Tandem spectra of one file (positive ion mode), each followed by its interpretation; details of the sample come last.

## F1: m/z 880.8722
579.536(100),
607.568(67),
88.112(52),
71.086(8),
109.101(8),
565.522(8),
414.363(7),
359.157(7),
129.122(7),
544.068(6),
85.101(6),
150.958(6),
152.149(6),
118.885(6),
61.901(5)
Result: Low-mass fragments fit 109.101 C8H13+, 88.112 C5H14N+, 85.101 C6H13+, 71.086 C5H11+. No formula scored well. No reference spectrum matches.

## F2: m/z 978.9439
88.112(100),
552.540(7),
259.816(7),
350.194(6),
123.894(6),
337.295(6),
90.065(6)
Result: Best ion formula, uncertain: C62H124NO6+. Likely class: Glycerolipids.

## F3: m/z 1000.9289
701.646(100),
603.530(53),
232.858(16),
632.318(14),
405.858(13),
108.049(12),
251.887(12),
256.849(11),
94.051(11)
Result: Best ion formula, uncertain: C64H122NO6+.

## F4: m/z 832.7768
575.502(100) C37H67O4+,
549.487(70) C35H65O4+,
745.935(22),
548.468(21) C34H62NO4+
Result: Best ion formula, uncertain: C53H102NO5+.

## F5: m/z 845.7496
184.073(100) C5H15NO4P+,
86.097(4),
627.757(3),
564.945(3)
Result: Likely the lipid SM 44:0;O2 (C49H101N2O6P, [M+H]+).

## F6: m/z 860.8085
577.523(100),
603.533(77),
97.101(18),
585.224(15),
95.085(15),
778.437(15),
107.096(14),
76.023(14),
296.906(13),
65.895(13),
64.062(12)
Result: Best ion formula, uncertain: C55H106NO5+.

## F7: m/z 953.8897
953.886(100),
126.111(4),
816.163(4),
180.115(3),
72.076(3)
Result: Best ion formula, uncertain: C61H118NaO5+. This ion alone may not settle the call.

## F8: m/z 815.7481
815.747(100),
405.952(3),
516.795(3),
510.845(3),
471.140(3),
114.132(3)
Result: Composition C51H100NaO5+; not identified further. This ion alone may not settle the call.

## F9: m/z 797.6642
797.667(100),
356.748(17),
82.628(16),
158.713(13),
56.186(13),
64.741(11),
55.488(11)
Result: Best ion formula, uncertain: C49H90NaO6+. A better scan would help confirm this.

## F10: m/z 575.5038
575.505(100) C37H67O4+ precursor,
95.086(26) C7H11+,
83.086(22) C6H11+,
194.113(14),
60.971(13)
Result: Best ion formula, uncertain: C37H67O4+.

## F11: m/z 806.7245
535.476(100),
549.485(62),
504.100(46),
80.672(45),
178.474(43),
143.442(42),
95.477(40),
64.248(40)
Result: Best ion formula, uncertain: C50H96NO6+. Much of the strong signal is not assigned to this ion.

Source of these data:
Sample origin: Homo sapiens
Instrument: Thermo Q Exactive Orbitrap
Study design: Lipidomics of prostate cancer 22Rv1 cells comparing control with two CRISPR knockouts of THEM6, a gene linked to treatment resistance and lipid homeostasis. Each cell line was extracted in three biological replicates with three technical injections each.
Extract: butanol-methanol 1:1
Strain: 22Rv1
Material: prostate cancer cells
Genotype: wild type control
This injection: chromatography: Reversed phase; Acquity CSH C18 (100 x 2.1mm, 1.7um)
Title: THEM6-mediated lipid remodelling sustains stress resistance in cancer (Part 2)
